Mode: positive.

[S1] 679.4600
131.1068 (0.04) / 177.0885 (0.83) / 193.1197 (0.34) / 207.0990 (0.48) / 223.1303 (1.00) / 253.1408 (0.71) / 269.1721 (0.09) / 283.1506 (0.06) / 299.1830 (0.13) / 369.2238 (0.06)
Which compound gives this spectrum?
[M+Na]+ of C33H68O12, probably PPG (11), CC(O)COC(C)COC(C)COC(C)COC(C)COC(C)COC(C)COC(C)COC(C)COC(C)COC(C)CO. This ion alone may not settle the call. Confidence 0.72. Retention time: 7.6 min.
Assigned peaks: 299.1830 C14H28NaO5+; 269.1721 C13H26NaO4+; 131.1068 C7H15O2+

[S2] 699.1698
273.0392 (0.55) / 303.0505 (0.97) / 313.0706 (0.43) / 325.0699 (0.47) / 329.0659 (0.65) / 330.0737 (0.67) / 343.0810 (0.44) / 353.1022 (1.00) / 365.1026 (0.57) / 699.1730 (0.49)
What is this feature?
C37H31O14+; most likely C37H30O14 as [M+H]+. No structure assigned. A better scan would help confirm this. Confidence 0.84. Retention time: 7.7 min.
Assigned peaks: 699.1730 C37H31O14+ (precursor); 365.1026 C21H17O6+; 353.1022 C20H17O6+; 343.0810 C18H15O7+; 330.0737 C17H14O7+•; 329.0659 C17H13O7+; 325.0699 C18H13O6+; 313.0706 C17H13O6+; 303.0505 C15H11O7+; 273.0392 C14H9O6+

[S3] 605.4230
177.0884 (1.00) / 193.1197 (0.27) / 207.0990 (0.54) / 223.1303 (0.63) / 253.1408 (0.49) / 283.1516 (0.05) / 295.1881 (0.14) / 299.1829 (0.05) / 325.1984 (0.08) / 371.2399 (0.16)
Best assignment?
Tentatively Polidocanol, CCCCCCCCCCCCOCCOCCOCCOCCOCCOCCOCCOCCOCCO or a related isomer (C30H62O10, [M+Na]+). This ion alone may not settle the call. Confidence 0.60. Retention time: 7.7 min.
Assigned peaks: 371.2399 C18H36NaO6+; 299.1829 C14H28NaO5+

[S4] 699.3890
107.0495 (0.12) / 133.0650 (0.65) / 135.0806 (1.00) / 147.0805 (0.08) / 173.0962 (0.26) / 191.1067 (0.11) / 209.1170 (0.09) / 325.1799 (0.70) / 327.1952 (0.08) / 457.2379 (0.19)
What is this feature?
Tentatively CCCCOCC(O)COc1ccc(C(C)(C)c2ccc(OCC(O)COc3ccc(C(C)(C)c4ccc(OCC5CO5)cc4)cc3)cc2)cc1 or a related isomer (C43H54O8, [M+H]+). Likely class: Benzene and substituted derivatives. Confidence 0.52. Retention time: 7.7 min.
Chance of each structure for C43H54O8 [M+H]+: CCCCOCC(O)COc1ccc(C(C)(C)c2ccc(OCC(O)COc3ccc(C(C)(C)c4ccc(OCC5CO5)cc4)cc3)cc2)cc1, p=40%; CC(C)COCC(O)COc1ccc(C(C)(C)c2ccc(OCC(O)COc3ccc(C(C)(C)c4ccc(OCC5CO5)cc4)cc3)cc2)cc1, p=12%; not listed, p=48%
Assigned peaks: 457.2379 C30H33O4+; 327.1952 C21H27O3+; 325.1799 C21H25O3+; 209.1170 C12H17O3+; 191.1067 C12H15O2+; 173.0962 C12H13O+; 147.0805 C10H11O+; 135.0806 C9H11O+; 133.0650 C9H9O+; 107.0495 C7H7O+

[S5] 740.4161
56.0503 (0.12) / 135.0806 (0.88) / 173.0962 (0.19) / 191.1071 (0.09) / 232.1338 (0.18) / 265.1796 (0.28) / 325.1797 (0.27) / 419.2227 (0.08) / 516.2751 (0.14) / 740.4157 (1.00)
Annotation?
Best ion formula, uncertain: C45H58NO8+. Confidence 0.59. Retention time: 7.7 min.
Assigned peaks: 740.4157 C45H58NO8+ (precursor); 516.2751 C32H38NO5+; 419.2227 C27H31O4+; 325.1797 C21H25O3+; 265.1796 C16H25O3+; 232.1338 C14H18NO2+; 191.1071 C12H15O2+; 173.0962 C12H13O+; 135.0806 C9H11O+; 56.0503 C3H6N+

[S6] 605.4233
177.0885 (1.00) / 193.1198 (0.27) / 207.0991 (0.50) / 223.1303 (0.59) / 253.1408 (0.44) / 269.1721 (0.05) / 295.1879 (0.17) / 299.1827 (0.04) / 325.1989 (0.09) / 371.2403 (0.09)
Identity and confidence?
Tentatively Polidocanol, CCCCCCCCCCCCOCCOCCOCCOCCOCCOCCOCCOCCOCCO or a related isomer (C30H62O10, [M+Na]+). This ion alone may not settle the call. Confidence 0.69. Retention time: 7.7 min.
Assigned peaks: 371.2403 C18H36NaO6+; 299.1827 C14H28NaO5+; 269.1721 C13H26NaO4+

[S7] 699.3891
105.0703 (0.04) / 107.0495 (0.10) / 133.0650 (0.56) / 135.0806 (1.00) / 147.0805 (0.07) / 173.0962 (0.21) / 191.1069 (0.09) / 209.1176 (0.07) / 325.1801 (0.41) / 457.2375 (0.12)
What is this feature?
Tentatively CCCCOCC(O)COc1ccc(C(C)(C)c2ccc(OCC(O)COc3ccc(C(C)(C)c4ccc(OCC5CO5)cc4)cc3)cc2)cc1 or a related isomer (C43H54O8, [M+H]+). Likely class: Benzene and substituted derivatives. Confidence 0.52. Retention time: 7.7 min.
Chance of each structure for C43H54O8 [M+H]+: CCCCOCC(O)COc1ccc(C(C)(C)c2ccc(OCC(O)COc3ccc(C(C)(C)c4ccc(OCC5CO5)cc4)cc3)cc2)cc1, p=40%; CC(C)COCC(O)COc1ccc(C(C)(C)c2ccc(OCC(O)COc3ccc(C(C)(C)c4ccc(OCC5CO5)cc4)cc3)cc2)cc1, p=12%; not listed, p=48%
Assigned peaks: 457.2375 C30H33O4+; 325.1801 C21H25O3+; 209.1176 C12H17O3+; 191.1069 C12H15O2+; 173.0962 C12H13O+; 147.0805 C10H11O+; 135.0806 C9H11O+; 133.0650 C9H9O+; 107.0495 C7H7O+; 105.0703 C8H9+

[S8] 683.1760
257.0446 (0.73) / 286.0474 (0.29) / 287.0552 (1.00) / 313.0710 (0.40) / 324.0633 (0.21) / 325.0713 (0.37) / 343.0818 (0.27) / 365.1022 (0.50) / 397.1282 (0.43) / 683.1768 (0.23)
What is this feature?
C37H31O13+; most likely C37H30O13 as [M+H]+. No structure assigned. A better scan would help confirm this. Confidence 0.83. Retention time: 7.7 min.
Assigned peaks: 683.1768 C37H31O13+ (precursor); 397.1282 C22H21O7+; 365.1022 C21H17O6+; 343.0818 C18H15O7+; 325.0713 C18H13O6+; 324.0633 C18H12O6+•; 313.0710 C17H13O6+; 287.0552 C15H11O6+; 286.0474 C15H10O6+•; 257.0446 C14H9O5+

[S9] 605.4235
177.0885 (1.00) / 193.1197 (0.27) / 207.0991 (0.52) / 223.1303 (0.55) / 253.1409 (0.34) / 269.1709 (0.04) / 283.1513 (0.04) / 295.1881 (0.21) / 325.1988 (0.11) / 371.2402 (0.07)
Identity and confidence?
[M+Na]+ of C30H62O10; probably Polidocanol, CCCCCCCCCCCCOCCOCCOCCOCCOCCOCCOCCOCCOCCO or a near isomer. This ion alone may not settle the call. Confidence 0.74. Retention time: 7.7 min.
Assigned peaks: 371.2402 C18H36NaO6+

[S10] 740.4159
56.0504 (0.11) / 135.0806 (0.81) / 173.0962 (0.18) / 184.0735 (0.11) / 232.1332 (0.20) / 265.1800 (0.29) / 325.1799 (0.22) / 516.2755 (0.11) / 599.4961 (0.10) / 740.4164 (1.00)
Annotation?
Best ion formula, uncertain: C45H58NO8+. Confidence 0.59. Retention time: 7.7 min.
Assigned peaks: 740.4164 C45H58NO8+ (precursor); 516.2755 C32H38NO5+; 325.1799 C21H25O3+; 265.1800 C16H25O3+; 232.1332 C14H18NO2+; 184.0735 C9H12O4+•; 173.0962 C12H13O+; 135.0806 C9H11O+; 56.0504 C3H6N+

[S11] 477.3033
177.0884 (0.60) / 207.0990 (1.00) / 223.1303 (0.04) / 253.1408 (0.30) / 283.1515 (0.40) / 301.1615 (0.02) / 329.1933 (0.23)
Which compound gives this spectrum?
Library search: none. Formula: undetermined. Retention time: 7.8 min.

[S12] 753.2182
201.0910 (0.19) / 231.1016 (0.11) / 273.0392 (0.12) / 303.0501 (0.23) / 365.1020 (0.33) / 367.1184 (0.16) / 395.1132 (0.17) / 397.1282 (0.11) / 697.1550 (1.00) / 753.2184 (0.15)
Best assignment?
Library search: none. Candidate ion formulas, none certain: C41H37O14+, score 0.50. Top candidate: [M+H]+ of C41H36O14. If C41H37O14+: main product ions: 697.1550 C37H29O14+, 397.1282 C22H21O7+, 395.1132 C22H19O7+, 367.1184 C21H19O6+, 365.1020 C21H17O6+, 303.0501 C15H11O7+, 273.0392 C14H9O6+, 231.1016 C14H15O3+, 201.0910 C13H13O2+. Neutral losses: C4H8 to 697.1550. Retention time: 7.8 min.

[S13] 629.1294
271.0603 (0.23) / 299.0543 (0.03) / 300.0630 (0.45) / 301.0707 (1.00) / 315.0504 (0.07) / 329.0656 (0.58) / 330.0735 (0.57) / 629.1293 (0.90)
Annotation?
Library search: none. Candidate ion formulas, none certain: C33H25O13+, score 0.58. Top candidate: [M+H]+ of C33H24O13. If C33H25O13+: main product ions: 329.0656 C17H13O7+, 315.0504 C16H11O7+, 301.0707 C16H13O6+, 271.0603 C15H11O5+. Retention time: 7.8 min.

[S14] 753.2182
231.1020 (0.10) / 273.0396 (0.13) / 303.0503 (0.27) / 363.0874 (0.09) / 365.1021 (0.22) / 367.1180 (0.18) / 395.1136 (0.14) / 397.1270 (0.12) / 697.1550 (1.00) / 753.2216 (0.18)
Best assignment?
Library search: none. Candidate ion formulas, none certain: C41H37O14+, score 0.52. Top candidate: [M+H]+ of C41H36O14. If C41H37O14+: fragment formulas: 697.1550 C37H29O14+, 397.1270 C22H21O7+, 395.1136 C22H19O7+, 367.1180 C21H19O6+, 365.1021 C21H17O6+, 363.0874 C21H15O6+, 303.0503 C15H11O7+, 273.0396 C14H9O6+, 231.1020 C14H15O3+. Neutral losses: C4H8 to 697.1550. Retention time: 7.8 min.

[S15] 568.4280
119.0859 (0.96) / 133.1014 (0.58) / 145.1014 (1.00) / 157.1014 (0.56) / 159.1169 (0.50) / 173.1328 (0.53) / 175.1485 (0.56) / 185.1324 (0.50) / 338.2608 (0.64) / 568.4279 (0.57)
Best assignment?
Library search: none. Candidate ion formulas, none certain: C36H59NO2P+, score 0.14. Fragments with one fitting formula: 173.1328 C13H17+, 159.1169 C12H15+, 157.1014 C12H13+, 145.1014 C11H13+, 133.1014 C10H13+, 119.0859 C9H11+. Retention time: 7.9 min.

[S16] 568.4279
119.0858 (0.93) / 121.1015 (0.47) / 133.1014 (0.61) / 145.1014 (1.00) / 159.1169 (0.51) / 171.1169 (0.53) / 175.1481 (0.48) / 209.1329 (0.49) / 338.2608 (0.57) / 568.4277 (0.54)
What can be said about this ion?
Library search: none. Candidate ion formulas, none certain: C36H59NO2P+, score 0.13. Fragments with one fitting formula: 171.1169 C13H15+, 159.1169 C12H15+, 145.1014 C11H13+, 133.1014 C10H13+, 121.1015 C9H13+, 119.0858 C9H11+. Retention time: 7.9 min.

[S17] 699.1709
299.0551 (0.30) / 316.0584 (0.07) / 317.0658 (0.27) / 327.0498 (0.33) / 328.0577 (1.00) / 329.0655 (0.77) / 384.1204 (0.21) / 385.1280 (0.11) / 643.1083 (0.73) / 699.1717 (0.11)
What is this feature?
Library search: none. Candidate ion formulas, none certain: C37H31O14+, score 0.56; C29H35N2O16S+, score 0.08. Top candidate: [M+H]+ of C37H30O14. If C37H31O14+: fragment formulas: 643.1083 C33H23O14+, 385.1280 C21H21O7+, 329.0655 C17H13O7+, 327.0498 C17H11O7+, 317.0658 C16H13O7+, 299.0551 C16H11O6+. Neutral losses: C4H8 to 643.1083. Retention time: 7.9 min.

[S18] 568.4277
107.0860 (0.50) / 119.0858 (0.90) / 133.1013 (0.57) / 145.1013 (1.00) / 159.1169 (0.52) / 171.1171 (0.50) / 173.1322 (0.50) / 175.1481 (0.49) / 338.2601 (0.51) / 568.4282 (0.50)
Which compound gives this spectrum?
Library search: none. Candidate ion formulas, none certain: C36H59NO2P+, score 0.13. Fragments with one fitting formula: 173.1322 C13H17+, 171.1171 C13H15+, 159.1169 C12H15+, 145.1013 C11H13+, 133.1013 C10H13+, 119.0858 C9H11+, 107.0860 C8H11+. Retention time: 7.9 min.

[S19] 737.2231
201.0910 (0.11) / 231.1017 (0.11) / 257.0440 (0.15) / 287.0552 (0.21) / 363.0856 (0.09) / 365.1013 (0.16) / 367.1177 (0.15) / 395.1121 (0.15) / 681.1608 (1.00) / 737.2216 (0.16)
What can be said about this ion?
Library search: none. Formula: undetermined. Neutral losses: C4H8 to 681.1608. Retention time: 7.9 min.

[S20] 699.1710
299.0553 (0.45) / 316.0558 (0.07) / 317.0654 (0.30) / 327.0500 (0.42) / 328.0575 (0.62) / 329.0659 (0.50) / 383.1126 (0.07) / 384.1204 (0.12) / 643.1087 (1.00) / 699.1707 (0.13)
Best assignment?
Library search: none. Candidate ion formulas, none certain: C37H31O14+, score 0.50; C29H35N2O16S+, score 0.45. Top candidate: [M+H]+ of C37H30O14. If C37H31O14+: assigned ions: 643.1087 C33H23O14+, 383.1126 C21H19O7+, 329.0659 C17H13O7+, 327.0500 C17H11O7+, 317.0654 C16H13O7+, 299.0553 C16H11O6+. Neutral losses: C4H8 to 643.1087. Retention time: 7.9 min.

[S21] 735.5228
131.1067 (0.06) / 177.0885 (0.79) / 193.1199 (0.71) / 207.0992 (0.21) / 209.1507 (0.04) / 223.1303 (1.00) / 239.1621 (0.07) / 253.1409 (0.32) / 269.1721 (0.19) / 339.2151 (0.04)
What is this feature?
Best ion formula, uncertain: C37H76NaO12+. This ion alone may not settle the call. Confidence 0.71. Retention time: 7.9 min.
Assigned peaks: 269.1721 C13H26NaO4+; 239.1621 C12H24NaO3+; 131.1067 C7H15O2+

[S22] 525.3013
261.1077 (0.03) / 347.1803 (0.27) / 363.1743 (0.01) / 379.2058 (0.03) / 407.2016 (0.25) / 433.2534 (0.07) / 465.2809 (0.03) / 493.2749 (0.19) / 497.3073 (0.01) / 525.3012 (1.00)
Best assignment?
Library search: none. Formula: undetermined. Neutral losses: CH4O to 493.2749, C2H4O2 to 465.2809. Retention time: 7.9 min.

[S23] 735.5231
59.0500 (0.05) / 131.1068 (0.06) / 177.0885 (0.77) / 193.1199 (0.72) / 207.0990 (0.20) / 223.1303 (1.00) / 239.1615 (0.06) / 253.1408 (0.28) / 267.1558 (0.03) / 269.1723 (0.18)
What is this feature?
Best ion formula, uncertain: C37H76NaO12+. This ion alone may not settle the call. Confidence 0.53. Retention time: 7.9 min.
Assigned peaks: 269.1723 C13H26NaO4+; 239.1615 C12H24NaO3+; 131.1068 C7H15O2+; 59.0500 C3H7O+

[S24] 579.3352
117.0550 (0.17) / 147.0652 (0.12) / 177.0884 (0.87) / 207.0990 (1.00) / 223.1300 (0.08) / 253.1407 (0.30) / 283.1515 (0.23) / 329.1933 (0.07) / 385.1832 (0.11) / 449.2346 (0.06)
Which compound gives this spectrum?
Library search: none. Formula: undetermined. Fragments with one fitting formula: 117.0550 C5H9O3+. Retention time: 8.0 min.

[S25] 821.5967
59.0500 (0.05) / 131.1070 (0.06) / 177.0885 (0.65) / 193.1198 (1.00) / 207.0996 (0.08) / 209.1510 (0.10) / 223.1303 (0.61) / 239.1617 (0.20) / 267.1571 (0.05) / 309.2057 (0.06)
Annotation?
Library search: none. Formula: undetermined. Fragments with one fitting formula: 131.1070 C7H15O2+, 59.0500 C3H7O+. Retention time: 8.0 min.

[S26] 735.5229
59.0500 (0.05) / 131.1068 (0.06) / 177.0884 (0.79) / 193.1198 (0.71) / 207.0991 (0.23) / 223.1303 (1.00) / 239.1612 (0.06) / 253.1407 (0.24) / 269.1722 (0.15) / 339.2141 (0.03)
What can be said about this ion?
C37H76NaO12+; most likely C37H76O12 as [M+Na]+. No structure assigned. This ion alone may not settle the call. Confidence 0.73. Retention time: 8.0 min.
Assigned peaks: 269.1722 C13H26NaO4+; 239.1612 C12H24NaO3+; 131.1068 C7H15O2+; 59.0500 C3H7O+

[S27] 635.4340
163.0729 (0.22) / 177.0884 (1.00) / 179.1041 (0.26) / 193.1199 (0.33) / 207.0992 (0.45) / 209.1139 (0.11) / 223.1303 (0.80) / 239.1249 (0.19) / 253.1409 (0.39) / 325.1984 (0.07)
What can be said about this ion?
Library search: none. Formula: undetermined. Retention time: 8.0 min.

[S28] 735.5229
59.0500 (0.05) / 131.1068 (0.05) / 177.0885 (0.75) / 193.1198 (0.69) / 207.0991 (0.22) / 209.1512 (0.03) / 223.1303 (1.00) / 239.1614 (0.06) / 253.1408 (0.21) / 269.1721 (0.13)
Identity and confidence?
Best ion formula, uncertain: C37H76NaO12+. This ion alone may not settle the call. Confidence 0.74. Retention time: 8.0 min.
Assigned peaks: 269.1721 C13H26NaO4+; 239.1614 C12H24NaO3+; 131.1068 C7H15O2+; 59.0500 C3H7O+

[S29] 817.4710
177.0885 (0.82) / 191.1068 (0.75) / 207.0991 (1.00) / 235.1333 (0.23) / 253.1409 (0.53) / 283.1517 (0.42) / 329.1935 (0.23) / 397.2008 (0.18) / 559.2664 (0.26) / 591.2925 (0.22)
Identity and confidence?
Composition C40H74KO14+; not identified further. This ion alone may not settle the call. Some main peaks are unassigned, so the spectrum may be mixed. Retention time: 8.0 min.

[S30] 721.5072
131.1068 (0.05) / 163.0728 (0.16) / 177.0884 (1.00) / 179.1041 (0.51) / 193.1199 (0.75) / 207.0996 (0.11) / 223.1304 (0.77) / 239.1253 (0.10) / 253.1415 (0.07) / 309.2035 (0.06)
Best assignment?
C36H74NaO12+; most likely C36H74O12 as [M+Na]+. No structure assigned. This ion alone may not settle the call. Confidence 0.71. Retention time: 8.0 min.
Assigned peaks: 131.1068 C7H15O2+

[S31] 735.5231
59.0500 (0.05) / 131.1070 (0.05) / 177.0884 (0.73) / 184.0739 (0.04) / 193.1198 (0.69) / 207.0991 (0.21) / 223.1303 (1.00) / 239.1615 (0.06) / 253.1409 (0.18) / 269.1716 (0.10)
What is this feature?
Best ion formula, uncertain: C37H76NaO12+. This ion alone may not settle the call. Confidence 0.57. Retention time: 8.0 min.
Assigned peaks: 269.1716 C13H26NaO4+; 239.1615 C12H24NaO3+; 131.1070 C7H15O2+; 59.0500 C3H7O+

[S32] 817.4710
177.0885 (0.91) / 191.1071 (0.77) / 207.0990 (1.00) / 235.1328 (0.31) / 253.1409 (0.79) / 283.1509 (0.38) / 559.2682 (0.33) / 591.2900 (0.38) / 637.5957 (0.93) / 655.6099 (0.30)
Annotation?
Best ion formula, uncertain: C40H74KO14+. This ion alone may not settle the call. Some main peaks are unassigned, so the spectrum may be mixed. Retention time: 8.0 min.

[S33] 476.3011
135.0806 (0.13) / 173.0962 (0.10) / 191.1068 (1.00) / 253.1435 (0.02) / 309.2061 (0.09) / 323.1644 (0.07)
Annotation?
[M+NH4]+ of C27H38O6, probably CCCCOCCOCC(O)COc1ccc(C(C)(C)c2ccc(OCC3CO3)cc2)cc1. Likely class: Benzene and substituted derivatives. Confidence 0.78. Retention time: 8.0 min.
Chance of each structure for C27H38O6 [M+NH4]+: CCCCOCCOCC(O)COc1ccc(C(C)(C)c2ccc(OCC3CO3)cc2)cc1, p=78%; not listed, p=22%
Assigned peaks: 309.2061 C18H29O4+ from *C(C)(C)c1ccc(OCC(O)COCCOCCCC)cc1; 191.1068 C12H15O2+ from *C(C)(C)c1ccc(OCC2CO2)cc1; 173.0962 C12H13O+; 135.0806 C9H11O+

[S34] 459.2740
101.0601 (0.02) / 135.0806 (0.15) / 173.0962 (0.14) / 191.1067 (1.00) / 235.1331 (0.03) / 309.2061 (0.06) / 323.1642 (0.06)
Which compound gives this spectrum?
[M+H]+ of C27H38O6, probably CCCCOCCOCC(O)COc1ccc(C(C)(C)c2ccc(OCC3CO3)cc2)cc1. Likely class: Benzene and substituted derivatives. Confidence 0.71. Retention time: 8.1 min.
Chance of each structure for C27H38O6 [M+H]+: CCCCOCCOCC(O)COc1ccc(C(C)(C)c2ccc(OCC3CO3)cc2)cc1, p=71%; not listed, p=29%
Assigned peaks: 309.2061 C18H29O4+ from *C(C)(C)c1ccc(OCC(O)COCCOCCCC)cc1; 191.1067 C12H15O2+ from *C(C)(C)c1ccc(OCC2CO2)cc1; 173.0962 C12H13O+; 135.0806 C9H11O+

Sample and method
Source: Podophyllum peltatum
Acquired on: Orbitrap Fusion
Setting: botanical garden, adult live plants
Material: stem
Data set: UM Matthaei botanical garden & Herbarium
